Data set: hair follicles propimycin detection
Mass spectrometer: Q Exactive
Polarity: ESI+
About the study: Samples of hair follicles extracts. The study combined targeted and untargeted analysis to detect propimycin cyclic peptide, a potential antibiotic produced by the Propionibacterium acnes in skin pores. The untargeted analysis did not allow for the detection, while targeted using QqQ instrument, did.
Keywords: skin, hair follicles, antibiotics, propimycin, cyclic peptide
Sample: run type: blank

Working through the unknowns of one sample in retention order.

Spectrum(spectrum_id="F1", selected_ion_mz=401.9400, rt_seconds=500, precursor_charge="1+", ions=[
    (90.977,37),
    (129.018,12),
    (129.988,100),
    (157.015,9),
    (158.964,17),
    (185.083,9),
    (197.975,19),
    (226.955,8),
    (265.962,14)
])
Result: Likely inorganic or metal-containing ion. (p = 0.80)

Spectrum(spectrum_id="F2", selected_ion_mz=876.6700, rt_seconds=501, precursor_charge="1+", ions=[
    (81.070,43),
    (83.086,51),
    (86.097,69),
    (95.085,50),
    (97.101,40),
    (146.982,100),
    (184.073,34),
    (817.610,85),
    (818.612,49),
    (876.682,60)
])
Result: Low-mass fragments fit 97.101 C7H13+, 95.085 C7H11+, 86.097 C5H12N+, 83.086 C6H11+, 81.070 C6H9+. No confident formula. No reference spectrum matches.

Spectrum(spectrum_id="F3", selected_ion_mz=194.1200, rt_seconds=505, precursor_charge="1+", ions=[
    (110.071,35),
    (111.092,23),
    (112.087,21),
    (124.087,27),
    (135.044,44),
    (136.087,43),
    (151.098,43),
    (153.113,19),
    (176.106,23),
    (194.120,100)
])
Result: No confident formula. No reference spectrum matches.

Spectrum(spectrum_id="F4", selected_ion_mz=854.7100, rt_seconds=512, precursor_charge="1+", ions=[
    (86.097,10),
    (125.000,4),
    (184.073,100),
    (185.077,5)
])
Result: Ion C50H97NO7P+, likely [M+H]+ of C50H96NO7P; structure open. Likely class: Glycerophospholipids. (p = 0.86).
Assigned peaks: 184.073 C5H15NO4P+; 125.000 C2H6O4P+; 86.097 C5H12N+

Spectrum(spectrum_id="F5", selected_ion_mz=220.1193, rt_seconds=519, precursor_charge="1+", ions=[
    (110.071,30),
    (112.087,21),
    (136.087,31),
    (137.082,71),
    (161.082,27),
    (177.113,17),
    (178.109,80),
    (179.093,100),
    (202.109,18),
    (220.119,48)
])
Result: Ion formula probably C10H14N5O+. (p = 0.69).
Assigned peaks: 220.119 precursor; 202.109 C10H12N5+ loss of H2O; 179.093 C8H11N4O+ loss of C2H3N; 178.109 C8H12N5+ loss of C2H2O; 161.082 C8H9N4+ loss of C2H5NO; 137.082 C6H9N4+ loss of C4H5NO; 136.087 C7H10N3+ loss of C3H4N2O; 112.087 C5H10N3+; 110.071 C5H8N3+

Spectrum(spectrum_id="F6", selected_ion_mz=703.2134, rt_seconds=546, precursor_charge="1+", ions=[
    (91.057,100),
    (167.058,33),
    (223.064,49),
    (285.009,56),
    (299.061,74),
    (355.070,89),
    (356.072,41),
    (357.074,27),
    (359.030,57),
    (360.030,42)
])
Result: Likely siloxane background ion. (p = 0.95)

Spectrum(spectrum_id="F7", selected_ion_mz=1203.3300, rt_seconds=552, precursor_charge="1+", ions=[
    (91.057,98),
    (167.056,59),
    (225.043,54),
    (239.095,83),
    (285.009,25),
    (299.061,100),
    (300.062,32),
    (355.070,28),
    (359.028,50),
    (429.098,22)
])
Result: Likely siloxane background ion. (p = 0.95)

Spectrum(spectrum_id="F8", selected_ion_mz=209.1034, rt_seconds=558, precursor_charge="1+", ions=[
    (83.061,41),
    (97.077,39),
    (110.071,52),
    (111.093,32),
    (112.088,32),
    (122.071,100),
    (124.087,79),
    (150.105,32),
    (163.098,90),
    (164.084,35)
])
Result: Ion formula probably C9H13N4O2+. (p = 0.88).
Assigned peaks: 163.098 C8H11N4+ loss of CH2O2; 124.087 C6H10N3+ loss of C3H3NO2; 122.071 C6H8N3+ loss of C3H5NO2; 111.093 C6H11N2+ loss of C3H2N2O2; 110.071 C5H8N3+ loss of C4H5NO2; 97.077 C5H9N2+; 83.061 C4H7N2+

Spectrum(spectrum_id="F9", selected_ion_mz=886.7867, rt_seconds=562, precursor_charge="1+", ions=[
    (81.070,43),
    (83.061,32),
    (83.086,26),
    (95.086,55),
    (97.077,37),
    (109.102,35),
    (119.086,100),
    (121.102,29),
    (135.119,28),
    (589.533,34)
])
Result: Ion formula probably C56H104NO6+. (p = 0.82).
Assigned peaks: 121.102 C9H13+; 119.086 C9H11+; 109.102 C8H13+; 95.086 C7H11+; 83.086 C6H11+; 81.070 C6H9+

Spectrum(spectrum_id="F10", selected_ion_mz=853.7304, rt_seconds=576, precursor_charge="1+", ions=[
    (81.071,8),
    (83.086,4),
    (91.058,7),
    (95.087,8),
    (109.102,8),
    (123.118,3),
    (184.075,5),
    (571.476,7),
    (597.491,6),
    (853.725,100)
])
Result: Low-mass fragments fit 123.118 C9H15+, 109.102 C8H13+, 95.087 C7H11+, 83.086 C6H11+, 81.071 C6H9+. No confident formula. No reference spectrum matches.

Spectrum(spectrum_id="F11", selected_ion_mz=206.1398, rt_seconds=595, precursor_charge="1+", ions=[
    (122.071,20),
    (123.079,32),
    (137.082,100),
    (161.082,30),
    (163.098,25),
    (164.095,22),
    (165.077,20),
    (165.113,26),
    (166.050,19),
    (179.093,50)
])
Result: Ion formula probably C10H16N5+. (p = 0.68).
Assigned peaks: 165.113 C8H13N4+ loss of C2H3N; 163.098 C8H11N4+ loss of C2H5N; 161.082 C8H9N4+ loss of C2H7N; 137.082 C6H9N4+ loss of C4H7N; 122.071 C6H8N3+ loss of C4H8N2

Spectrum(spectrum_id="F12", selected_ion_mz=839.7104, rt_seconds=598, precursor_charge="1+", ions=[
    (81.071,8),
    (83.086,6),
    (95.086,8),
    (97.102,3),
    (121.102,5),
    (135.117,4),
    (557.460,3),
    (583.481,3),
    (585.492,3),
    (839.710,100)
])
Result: Ion formula probably C52H96NaO6+.
Assigned peaks: 839.710 precursor; 585.492 C38H65O4+; 557.460 C36H61O4+; 135.117 C10H15+; 121.102 C9H13+; 97.102 C7H13+; 95.086 C7H11+; 83.086 C6H11+; 81.071 C6H9+

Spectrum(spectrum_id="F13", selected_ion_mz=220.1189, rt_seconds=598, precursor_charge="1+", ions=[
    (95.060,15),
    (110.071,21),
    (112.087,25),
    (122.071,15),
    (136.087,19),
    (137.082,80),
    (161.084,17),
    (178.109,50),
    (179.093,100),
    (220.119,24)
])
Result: Ion formula probably C10H14N5O+. (p = 0.88).
Assigned peaks: 220.119 precursor; 179.093 C8H11N4O+ loss of C2H3N; 178.109 C8H12N5+ loss of C2H2O; 137.082 C6H9N4+ loss of C4H5NO; 136.087 C7H10N3+ loss of C3H4N2O; 122.071 C6H8N3+ loss of C4H6N2O; 112.087 C5H10N3+; 110.071 C5H8N3+; 95.060 C5H7N2+

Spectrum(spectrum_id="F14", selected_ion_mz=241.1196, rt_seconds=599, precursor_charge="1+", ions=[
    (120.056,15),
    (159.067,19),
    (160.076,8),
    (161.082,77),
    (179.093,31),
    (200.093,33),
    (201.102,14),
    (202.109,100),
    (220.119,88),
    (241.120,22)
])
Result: Ion C10H14N6Na+, likely [M+Na]+ of C10H14N6; structure open. This ion alone may not settle the call. (p = 0.71).
Assigned peaks: 241.120 precursor; 202.109 C10H12N5+ loss of H2NNa; 200.093 C10H10N5+ loss of H4NNa; 161.082 C8H9N4+ loss of C2H5N2Na; 159.067 C8H7N4+ loss of C2H7N2Na; 120.056 C6H6N3+

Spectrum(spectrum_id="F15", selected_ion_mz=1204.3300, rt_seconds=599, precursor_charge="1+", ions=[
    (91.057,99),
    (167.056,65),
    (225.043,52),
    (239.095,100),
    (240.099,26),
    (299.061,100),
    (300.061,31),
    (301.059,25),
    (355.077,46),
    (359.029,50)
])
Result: Likely siloxane background ion. (p = 0.95)

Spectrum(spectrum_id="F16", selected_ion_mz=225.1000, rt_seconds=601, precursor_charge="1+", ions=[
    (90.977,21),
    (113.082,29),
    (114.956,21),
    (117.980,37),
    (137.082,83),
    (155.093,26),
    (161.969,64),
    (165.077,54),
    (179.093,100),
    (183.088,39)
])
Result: Ion formula probably C9H13N4O3+. This ion alone may not settle the call. (p = 0.74).
Assigned peaks: 183.088 C7H11N4O2+ loss of C2H2O; 179.093 C8H11N4O+ loss of CH2O2; 165.077 C7H9N4O+ loss of C2H4O2; 155.093 C6H11N4O+ loss of C3H2O2; 137.082 C6H9N4+ loss of C3H4O3; 113.082 C4H9N4+
